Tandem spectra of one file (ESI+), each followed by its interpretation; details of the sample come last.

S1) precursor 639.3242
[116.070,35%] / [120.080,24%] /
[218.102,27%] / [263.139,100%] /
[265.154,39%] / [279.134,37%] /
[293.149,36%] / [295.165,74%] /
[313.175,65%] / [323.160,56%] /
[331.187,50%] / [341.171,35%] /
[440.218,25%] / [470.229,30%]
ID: Ion formula probably C30H47N4O11+. tR 207 s.
Ranked candidates for C30H46N4O11 [M+H]+: CC(C)CC(NC(=O)C(NCC(=O)C(O)C(O)C(O)CO)C(C)O)C(=O)NC(Cc1ccccc1)C(=O)N1CCCC1C(=O)O (in silico) 14%; other 86%
Fragment ions: 116.070 C5H10NO2+; 120.080 C8H10N+; 218.102 C9H16NO5+; 263.139 C14H19N2O3+; 265.154 C14H21N2O3+; 279.134 C14H19N2O4+; 293.149 C15H21N2O4+; 295.165 C15H23N2O4+; 313.175 C15H25N2O5+; 323.160 C16H23N2O5+; 331.187 C15H27N2O6+; 341.171 C16H25N2O6+; 440.218 C26H32O6+•; 470.229 C27H34O7+•

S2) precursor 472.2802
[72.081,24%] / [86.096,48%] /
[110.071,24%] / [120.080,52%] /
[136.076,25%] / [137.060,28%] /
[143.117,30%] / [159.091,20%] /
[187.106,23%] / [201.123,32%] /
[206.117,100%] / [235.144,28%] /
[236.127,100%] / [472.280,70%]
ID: C26H38N3O5+; most likely C26H37N3O5 as [M+H]+. No structure assigned. tR 201 s.
Fragment ions: 72.081 C4H10N+; 86.096 C5H12N+; 110.071 C5H8N3+; 120.080 C8H10N+; 136.076 C8H10NO+; 137.060 C8H9O2+; 143.117 C7H15N2O+; 159.091 C10H11N2+; 187.106 C8H15N2O3+; 201.123 C9H17N2O3+; 206.117 C12H16NO2+; 235.144 C13H19N2O2+; 236.127 C13H18NO3+; 472.280 C26H38N3O5+ precursor

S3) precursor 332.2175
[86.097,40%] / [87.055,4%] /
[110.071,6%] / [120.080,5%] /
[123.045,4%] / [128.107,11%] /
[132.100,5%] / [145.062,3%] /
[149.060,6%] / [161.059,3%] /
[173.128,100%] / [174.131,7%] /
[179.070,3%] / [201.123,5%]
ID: [M+H]+ of C15H29N3O5; a weak lead is Ser-Ile-Leu, CCC(C)C(NC(=O)C(N)CO)C(=O)NC(CC(C)C)C(=O)O or something close to it. tR 190 s.
Ranked candidates for C15H29N3O5 [M+H]+: Ser-Ile-Ile, CCC(C)C(NC(=O)C(NC(=O)C(N)CO)C(C)CC)C(=O)O 16%; Ser-Ile-Leu, CCC(C)C(NC(=O)C(N)CO)C(=O)NC(CC(C)C)C(=O)O 10%; Ser-Leu-Leu, CC(C)CC(NC(=O)C(CC(C)C)NC(=O)C(N)CO)C(=O)O 4%; Ser-Leu-Ile, CCC(C)C(NC(=O)C(CC(C)C)NC(=O)C(N)CO)C(=O)O 4%; other 66%
Fragment ions: 86.097 C5H12N+; 87.055 C3H7N2O+; 110.071 C5H8N3+; 120.080 C8H10N+; 128.107 C7H14NO+; 132.100 C6H14NO2+; 149.060 C9H9O2+; 173.128 C8H17N2O2+; 201.123 C9H17N2O3+

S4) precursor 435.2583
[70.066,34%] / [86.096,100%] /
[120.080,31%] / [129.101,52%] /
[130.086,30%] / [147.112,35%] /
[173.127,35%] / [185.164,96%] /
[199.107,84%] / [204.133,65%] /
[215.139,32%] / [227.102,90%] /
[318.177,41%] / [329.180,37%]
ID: Small ions: 130.086 C6H12NO2+, 120.080 C8H10N+, 86.096 C5H12N+, 70.066 C4H8N+. Often a marker: 120.080 (phenylalanine immonium), 86.096 (leucine or isoleucine immonium), 70.066 (proline immonium); isomers are possible. tR 186 s.

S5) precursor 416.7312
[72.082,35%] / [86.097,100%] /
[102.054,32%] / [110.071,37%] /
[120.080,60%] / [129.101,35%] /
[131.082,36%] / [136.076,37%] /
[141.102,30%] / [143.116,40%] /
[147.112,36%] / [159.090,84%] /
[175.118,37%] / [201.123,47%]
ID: Small ions: 147.112 C6H15N2O2+, 141.102 C7H13N2O+, 136.076 C8H10NO+, 120.080 C8H10N+, 102.054 C4H8NO2+, 86.097 C5H12N+, 72.082 C4H10N+. Often a marker: 136.076 (tyrosine immonium), 120.080 (phenylalanine immonium), 86.097 (leucine or isoleucine immonium); isomers are possible. tR 199 s.

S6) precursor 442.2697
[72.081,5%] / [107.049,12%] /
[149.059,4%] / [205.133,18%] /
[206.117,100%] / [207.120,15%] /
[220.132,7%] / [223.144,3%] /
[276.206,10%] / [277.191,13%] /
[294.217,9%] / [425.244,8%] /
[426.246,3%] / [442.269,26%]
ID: C25H36N3O4+; most likely C25H35N3O4 as [M+H]+. No structure assigned. tR 196 s.
Ranked candidates for C25H35N3O4 [M+H]+: NCCCCN(CCCNC(=O)CCc1ccc(O)cc1)C(=O)CCc1ccc(O)cc1 (in silico) 11%; O=C(CCc1ccc(O)cc1)NCCCCNCCCNC(=O)CCc1ccc(O)cc1 (in silico) 5%; other 84%
Fragment ions: 72.081 C4H10N+; 107.049 C7H7O+; 149.059 C9H9O2+; 205.133 C12H17N2O+; 206.117 C12H16NO2+; 220.132 C13H18NO2+; 276.206 C16H26N3O+; 277.191 C16H25N2O2+; 294.217 C16H28N3O2+; 425.244 C25H33N2O4+; 442.269 C25H36N3O4+ precursor

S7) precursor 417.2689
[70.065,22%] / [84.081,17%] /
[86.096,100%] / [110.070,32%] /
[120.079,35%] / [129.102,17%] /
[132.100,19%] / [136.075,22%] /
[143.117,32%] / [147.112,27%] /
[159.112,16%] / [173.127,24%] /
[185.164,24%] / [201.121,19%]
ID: Small ions: 147.112 C6H15N2O2+, 110.070 C5H8N3+, 86.096 C5H12N+, 84.081 C5H10N+, 70.065 C4H8N+. Often a marker: 110.070 (histidine immonium), 86.096 (leucine or isoleucine immonium), 84.081 (lysine or pipecolate immonium); isomers are possible. tR 195 s.

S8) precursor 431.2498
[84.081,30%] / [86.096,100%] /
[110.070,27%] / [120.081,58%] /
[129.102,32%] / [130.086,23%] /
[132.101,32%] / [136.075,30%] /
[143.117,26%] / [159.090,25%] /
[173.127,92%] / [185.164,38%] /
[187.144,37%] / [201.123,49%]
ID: C19H35N4O7+; most likely C19H34N4O7 as [M+H]+. No structure assigned. tR 200 s.
Fragment ions: 84.081 C5H10N+; 86.096 C5H12N+; 110.070 C5H8N3+; 120.081 C8H10N+; 129.102 C6H13N2O+; 130.086 C6H12NO2+; 132.101 C6H14NO2+; 136.075 C8H10NO+; 143.117 C7H15N2O+; 159.090 C10H11N2+; 173.127 C8H17N2O2+; 185.164 C10H21N2O+; 187.144 C9H19N2O2+; 201.123 C9H17N2O3+

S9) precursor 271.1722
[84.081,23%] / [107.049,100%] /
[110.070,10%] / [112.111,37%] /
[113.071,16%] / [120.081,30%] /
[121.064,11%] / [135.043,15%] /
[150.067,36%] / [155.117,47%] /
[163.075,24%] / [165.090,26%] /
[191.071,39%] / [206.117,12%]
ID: Small ions: 112.111 C7H14N+. tR 186 s.

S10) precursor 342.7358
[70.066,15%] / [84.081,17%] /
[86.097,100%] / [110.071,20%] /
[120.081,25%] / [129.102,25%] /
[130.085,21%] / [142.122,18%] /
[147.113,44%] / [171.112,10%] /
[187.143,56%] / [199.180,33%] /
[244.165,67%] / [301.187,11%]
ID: Small ions: 129.102 C6H13N2O+, 120.081 C8H10N+, 86.097 C5H12N+, 84.081 C5H10N+. Often a marker: 120.081 (phenylalanine immonium), 86.097 (leucine or isoleucine immonium), 84.081 (lysine or pipecolate immonium); isomers are possible. tR 185 s.

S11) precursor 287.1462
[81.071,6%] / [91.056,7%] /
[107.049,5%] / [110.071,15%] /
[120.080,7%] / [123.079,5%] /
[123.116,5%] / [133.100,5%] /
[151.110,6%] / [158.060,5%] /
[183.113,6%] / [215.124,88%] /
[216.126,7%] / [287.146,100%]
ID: Ion formula probably C12H24NaO6+. This scan alone may not settle the call. tR 209 s.
Fragment ions: 107.049 C7H7O+; 123.079 C6H12NaO+; 123.116 C9H15+; 133.100 C10H13+; 151.110 C10H15O+; 215.124 C9H20NaO4+; 287.146 C12H24NaO6+ precursor

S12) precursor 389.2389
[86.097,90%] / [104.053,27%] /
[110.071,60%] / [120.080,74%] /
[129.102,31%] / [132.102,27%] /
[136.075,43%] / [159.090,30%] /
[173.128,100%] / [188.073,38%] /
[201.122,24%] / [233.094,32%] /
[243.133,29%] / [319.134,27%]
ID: Ion formula probably C17H33N4O6+. tR 187 s.
Fragment ions: 86.097 C5H12N+; 110.071 C5H8N3+; 120.080 C8H10N+; 129.102 C6H13N2O+; 132.102 C6H14NO2+; 136.075 C8H10NO+; 173.128 C8H17N2O2+; 201.122 C9H17N2O3+; 243.133 C11H19N2O4+

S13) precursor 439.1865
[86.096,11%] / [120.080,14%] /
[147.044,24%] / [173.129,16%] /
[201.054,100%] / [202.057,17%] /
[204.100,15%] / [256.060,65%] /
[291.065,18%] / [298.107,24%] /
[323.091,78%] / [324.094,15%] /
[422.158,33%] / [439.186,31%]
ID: C24H27N2O6+; most likely C24H26N2O6 as [M+H]+. No structure assigned. tR 206 s.
Fragment ions: 86.096 C5H12N+; 120.080 C8H10N+; 147.044 C9H7O2+; 173.129 C8H17N2O2+; 201.054 C12H9O3+; 204.100 C12H14NO2+; 256.060 C14H10NO4+; 291.065 C18H11O4+; 298.107 C17H16NO4+; 323.091 C19H15O5+; 422.158 C24H24NO6+; 439.186 C24H27N2O6+ precursor

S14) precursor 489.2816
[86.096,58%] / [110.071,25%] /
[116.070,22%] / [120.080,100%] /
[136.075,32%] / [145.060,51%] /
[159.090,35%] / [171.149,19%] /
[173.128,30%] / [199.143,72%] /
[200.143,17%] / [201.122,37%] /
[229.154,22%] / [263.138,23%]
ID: Small ions: 145.060 C5H9N2O3+, 120.080 C8H10N+, 116.070 C5H10NO2+, 86.096 C5H12N+. Often a marker: 120.080 (phenylalanine immonium); isomers are possible. tR 213 s.

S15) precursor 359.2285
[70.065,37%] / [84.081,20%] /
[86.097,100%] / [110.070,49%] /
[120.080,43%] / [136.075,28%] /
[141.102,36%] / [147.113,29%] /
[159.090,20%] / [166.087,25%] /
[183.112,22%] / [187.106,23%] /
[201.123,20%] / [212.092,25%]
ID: [M+H]+ of C16H30N4O5; a weak lead is Asn-Leu-Ile, CCC(C)C(NC(=O)C(CC(C)C)NC(=O)C(N)CC(N)=O)C(=O)O or something close to it. This scan alone may not settle the call. tR 190 s.
Fragment ions: 70.065 C4H8N+; 84.081 C5H10N+; 86.097 C5H12N+; 110.070 C5H8N3+; 120.080 C8H10N+; 136.075 C8H10NO+; 141.102 C7H13N2O+; 147.113 C6H15N2O2+; 159.090 C10H11N2+; 183.112 C9H15N2O2+; 201.123 C9H17N2O3+; 212.092 C10H14NO4+

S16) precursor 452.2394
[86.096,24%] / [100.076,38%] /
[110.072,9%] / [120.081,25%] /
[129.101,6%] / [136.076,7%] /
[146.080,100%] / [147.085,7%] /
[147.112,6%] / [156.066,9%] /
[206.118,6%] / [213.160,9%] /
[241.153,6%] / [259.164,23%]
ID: C22H34N3O7+; most likely C22H33N3O7 as [M+H]+. No structure assigned. This scan alone may not settle the call. tR 208 s.
Fragment ions: 86.096 C5H12N+; 100.076 C5H10NO+; 110.072 C5H8N3+; 120.081 C8H10N+; 129.101 C6H13N2O+; 136.076 C8H10NO+; 146.080 C6H12NO3+; 147.112 C6H15N2O2+; 156.066 C7H10NO3+; 206.118 C12H16NO2+; 213.160 C11H21N2O2+; 241.153 C12H21N2O3+; 259.164 C12H23N2O4+

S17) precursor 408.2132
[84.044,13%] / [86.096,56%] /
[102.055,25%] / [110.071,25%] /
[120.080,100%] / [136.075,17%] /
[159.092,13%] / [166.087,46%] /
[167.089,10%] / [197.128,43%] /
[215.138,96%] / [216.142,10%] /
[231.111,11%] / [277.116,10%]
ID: [M+H]+ of C20H29N3O6; a weak lead is Glu-Leu-Phe, CC(C)CC(NC(=O)C(N)CCC(=O)O)C(=O)NC(Cc1ccccc1)C(=O)O or something close to it. tR 206 s.
Ranked candidates for C20H29N3O6 [M+H]+: Glu-Leu-Phe, CC(C)CC(NC(=O)C(N)CCC(=O)O)C(=O)NC(Cc1ccccc1)C(=O)O 58%; Glu-Ile-Phe, CCC(C)C(NC(=O)C(N)CCC(=O)O)C(=O)NC(Cc1ccccc1)C(=O)O 9%; other 33%
Fragment ions: 84.044 C4H6NO+; 86.096 C5H12N+; 102.055 C4H8NO2+; 110.071 C5H8N3+; 120.080 C8H10N+; 136.075 C8H10NO+; 166.087 C9H12NO2+; 197.128 C10H17N2O2+; 215.138 C10H19N2O3+; 231.111 C13H15N2O2+; 277.116 C14H17N2O4+

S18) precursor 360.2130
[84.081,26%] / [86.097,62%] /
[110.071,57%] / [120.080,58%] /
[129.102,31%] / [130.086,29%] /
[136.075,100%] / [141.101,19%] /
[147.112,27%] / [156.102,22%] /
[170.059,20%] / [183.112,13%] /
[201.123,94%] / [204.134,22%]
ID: C16H30N3O6+; most likely C16H29N3O6 as [M+H]+. No structure assigned. This scan alone may not settle the call. tR 200 s.
Ranked candidates for C16H29N3O6 [M+H]+: Asp-Ile-Ile, CCC(C)C(NC(=O)C(NC(=O)C(N)CC(=O)O)C(C)CC)C(=O)O 9%; Asp-Leu-Ile, CCC(C)C(NC(=O)C(CC(C)C)NC(=O)C(N)CC(=O)O)C(=O)O 6%; Asp-Leu-Leu, CC(C)CC(NC(=O)C(CC(C)C)NC(=O)C(N)CC(=O)O)C(=O)O 6%; Asp-Ile-Leu, CCC(C)C(NC(=O)C(N)CC(=O)O)C(=O)NC(CC(C)C)C(=O)O 6%; other 73%
Fragment ions: 84.081 C5H10N+; 86.097 C5H12N+; 110.071 C5H8N3+; 120.080 C8H10N+; 129.102 C6H13N2O+; 130.086 C6H12NO2+; 136.075 C8H10NO+; 141.101 C7H13N2O+; 147.112 C6H15N2O2+; 156.102 C8H14NO2+; 170.059 C11H8NO+; 183.112 C9H15N2O2+; 201.123 C9H17N2O3+; 204.134 C8H18N3O3+

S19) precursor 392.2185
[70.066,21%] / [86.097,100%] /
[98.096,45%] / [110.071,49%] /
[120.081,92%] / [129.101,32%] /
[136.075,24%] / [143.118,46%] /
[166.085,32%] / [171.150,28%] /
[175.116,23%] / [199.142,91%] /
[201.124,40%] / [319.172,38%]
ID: Small ions: 120.081 C8H10N+, 98.096 C6H12N+, 86.097 C5H12N+. Often a marker: 120.081 (phenylalanine immonium), 86.097 (leucine or isoleucine immonium); isomers are possible. tR 200 s.

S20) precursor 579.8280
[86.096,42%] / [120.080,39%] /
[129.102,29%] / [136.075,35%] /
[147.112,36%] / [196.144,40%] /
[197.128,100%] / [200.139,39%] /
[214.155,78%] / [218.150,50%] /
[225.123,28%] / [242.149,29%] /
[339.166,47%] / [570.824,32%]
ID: Small ions: 129.102 C6H13N2O+, 120.080 C8H10N+, 86.096 C5H12N+. Often a marker: 120.080 (phenylalanine immonium), 86.096 (leucine or isoleucine immonium); isomers are possible. tR 191 s.

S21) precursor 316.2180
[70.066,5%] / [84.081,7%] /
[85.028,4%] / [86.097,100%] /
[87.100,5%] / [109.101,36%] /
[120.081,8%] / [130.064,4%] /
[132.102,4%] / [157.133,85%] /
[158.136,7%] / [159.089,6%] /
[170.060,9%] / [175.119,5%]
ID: Small ions: 109.101 C8H13+, 86.097 C5H12N+, 84.081 C5H10N+. Often a marker: 86.097 (leucine or isoleucine immonium); isomers are possible. tR 189 s.

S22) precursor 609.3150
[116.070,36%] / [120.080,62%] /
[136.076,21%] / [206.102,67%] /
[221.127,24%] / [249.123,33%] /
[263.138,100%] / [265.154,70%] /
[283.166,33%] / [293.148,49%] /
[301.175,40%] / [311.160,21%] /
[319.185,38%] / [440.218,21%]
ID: C29H45N4O10+; most likely C29H44N4O10 as [M+H]+. No structure assigned. Class: Carboxylic acids and derivatives. tR 214 s.
Fragment ions: 116.070 C5H10NO2+; 120.080 C8H10N+; 136.076 C8H10NO+; 206.102 C8H16NO5+; 221.127 C12H17N2O2+; 249.123 C13H17N2O3+; 263.138 C14H19N2O3+; 265.154 C14H21N2O3+; 283.166 C14H23N2O4+; 293.148 C15H21N2O4+; 301.175 C14H25N2O5+; 311.160 C15H23N2O5+; 319.185 C14H27N2O6+; 440.218 C26H32O6+•

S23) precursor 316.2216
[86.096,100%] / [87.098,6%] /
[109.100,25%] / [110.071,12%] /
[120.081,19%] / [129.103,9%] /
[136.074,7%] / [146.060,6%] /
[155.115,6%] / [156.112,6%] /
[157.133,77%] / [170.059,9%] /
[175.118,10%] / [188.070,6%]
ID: Ion formula probably C15H30N3O4+. tR 190 s.
Fragment ions: 86.096 C5H12N+; 109.100 C8H13+; 110.071 C5H8N3+; 120.081 C8H10N+; 136.074 C8H10NO+; 146.060 C9H8NO+; 156.112 C7H14N3O+; 157.133 C8H17N2O+; 170.059 C11H8NO+

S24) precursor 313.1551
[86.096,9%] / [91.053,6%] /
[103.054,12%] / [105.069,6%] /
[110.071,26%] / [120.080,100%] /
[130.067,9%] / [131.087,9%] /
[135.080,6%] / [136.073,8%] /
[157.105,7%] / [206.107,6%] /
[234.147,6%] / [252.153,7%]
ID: C18H21N2O3+; most likely C18H20N2O3 as [M+H]+. No structure assigned. tR 203 s.
Ranked candidates for C18H20N2O3 [M+H]+: Phe-Phe, NC(Cc1ccccc1)C(=O)NC(Cc1ccccc1)C(=O)O 11%; other 89%
Fragment ions: 86.096 C5H12N+; 91.053 C7H7+; 103.054 C8H7+; 105.069 C8H9+; 120.080 C8H10N+; 135.080 C9H11O+

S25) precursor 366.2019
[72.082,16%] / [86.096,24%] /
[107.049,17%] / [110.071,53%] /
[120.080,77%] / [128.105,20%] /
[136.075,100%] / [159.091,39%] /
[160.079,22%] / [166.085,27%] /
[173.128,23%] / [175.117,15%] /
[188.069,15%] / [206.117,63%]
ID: Ion formula probably C18H28N3O5+. tR 185 s.
Ranked candidates for C18H27N3O5 [M+H]+: Ser-Leu-Phe, CC(C)CC(NC(=O)C(N)CO)C(=O)NC(Cc1ccccc1)C(=O)O 4%; CC(=O)NOC(=O)C(CC(C)C)NC(=O)C(O)C(N)Cc1ccccc1 3%; Leu-Ser-Phe, CC(C)CC(N)C(=O)NC(CO)C(=O)NC(Cc1ccccc1)C(=O)O 3%; other 90%
Fragment ions: 72.082 C4H10N+; 86.096 C5H12N+; 107.049 C7H7O+; 110.071 C5H8N3+; 120.080 C8H10N+; 136.075 C8H10NO+; 159.091 C10H11N2+; 166.085 C9H12NO2+; 173.128 C8H17N2O2+; 188.069 C11H10NO2+; 206.117 C12H16NO2+

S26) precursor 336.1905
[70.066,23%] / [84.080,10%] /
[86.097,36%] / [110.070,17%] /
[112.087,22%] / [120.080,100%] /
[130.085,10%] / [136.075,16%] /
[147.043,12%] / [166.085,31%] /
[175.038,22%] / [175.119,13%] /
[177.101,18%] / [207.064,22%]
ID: C17H26N3O4+; most likely C17H25N3O4 as [M+H]+. No structure assigned. tR 198 s.
Ranked candidates for C17H25N3O4 [M+H]+: Leu-Gly-Phe, CC(C)CC(N)C(=O)NCC(=O)NC(Cc1ccccc1)C(=O)O 23%; Gly-Leu-Phe, CC(C)CC(NC(=O)CN)C(=O)NC(Cc1ccccc1)C(=O)O 21%; Ile-Gly-Phe, CCC(C)C(N)C(=O)NCC(=O)NC(Cc1ccccc1)C(=O)O 3%; Phe-Gly-Leu, CC(C)CC(NC(=O)CNC(=O)C(N)Cc1ccccc1)C(=O)O 3%; other 50%
Fragment ions: 70.066 C4H8N+; 84.080 C5H10N+; 110.070 C5H8N3+; 112.087 C5H10N3+; 120.080 C8H10N+; 130.085 C6H12NO2+; 136.075 C8H10NO+; 147.043 C9H7O2+; 166.085 C9H12NO2+; 175.038 C10H7O3+; 177.101 C10H13N2O+; 207.064 C11H11O4+

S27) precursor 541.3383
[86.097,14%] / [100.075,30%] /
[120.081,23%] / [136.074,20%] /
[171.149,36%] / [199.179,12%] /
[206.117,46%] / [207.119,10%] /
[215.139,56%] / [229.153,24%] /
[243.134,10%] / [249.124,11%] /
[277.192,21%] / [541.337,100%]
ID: Small ions: 171.149 C9H19N2O+, 120.081 C8H10N+, 86.097 C5H12N+. Often a marker: 120.081 (phenylalanine immonium), 86.097 (leucine or isoleucine immonium); isomers are possible. Ranked ion formulas (unconfirmed): C30H45N4O5+ (97% of fragment height). tR 204 s.

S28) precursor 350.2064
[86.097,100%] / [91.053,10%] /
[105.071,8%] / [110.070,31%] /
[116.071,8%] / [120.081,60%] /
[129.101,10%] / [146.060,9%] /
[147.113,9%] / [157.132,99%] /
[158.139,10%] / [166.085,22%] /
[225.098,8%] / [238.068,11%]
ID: [M+H]+ of C18H27N3O4; a weak lead is Ala-Leu-Phe, CC(C)CC(NC(=O)C(C)N)C(=O)NC(Cc1ccccc1)C(=O)O or something close to it. This scan alone may not settle the call. tR 203 s.
Ranked candidates for C18H27N3O4 [M+H]+: Ala-Leu-Phe, CC(C)CC(NC(=O)C(C)N)C(=O)NC(Cc1ccccc1)C(=O)O 36%; Ala-Ile-Phe, CCC(C)C(NC(=O)C(C)N)C(=O)NC(Cc1ccccc1)C(=O)O 4%; Ala-Phe-Leu, CC(C)CC(NC(=O)C(Cc1ccccc1)NC(=O)C(C)N)C(=O)O 3%; other 57%
Fragment ions: 86.097 C5H12N+; 91.053 C7H7+; 110.070 C5H8N3+; 120.081 C8H10N+; 129.101 C6H13N2O+; 146.060 C9H8NO+; 147.113 C6H15N2O2+; 157.132 C8H17N2O+; 166.085 C9H12NO2+

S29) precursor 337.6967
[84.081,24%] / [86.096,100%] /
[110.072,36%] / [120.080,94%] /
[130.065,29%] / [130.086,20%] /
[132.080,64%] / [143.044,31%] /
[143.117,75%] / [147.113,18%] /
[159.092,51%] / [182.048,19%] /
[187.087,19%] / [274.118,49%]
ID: Small ions: 132.080 C9H10N+, 130.086 C6H12NO2+, 130.065 C9H8N+, 120.080 C8H10N+, 86.096 C5H12N+, 84.081 C5H10N+. Often a marker: 130.065 (indole methylene), 120.080 (phenylalanine immonium), 86.096 (leucine or isoleucine immonium); isomers are possible. tR 204 s.

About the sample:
Species: Mus musculus
Instrument: maXis
Preparation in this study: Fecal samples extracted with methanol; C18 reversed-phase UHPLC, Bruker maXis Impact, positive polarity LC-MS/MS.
Sample metadata: material: feces; method: C18 RP-UHPLC, positive mode, maXis Impact; extract: methanol
Title: SEED Mouse Fecal
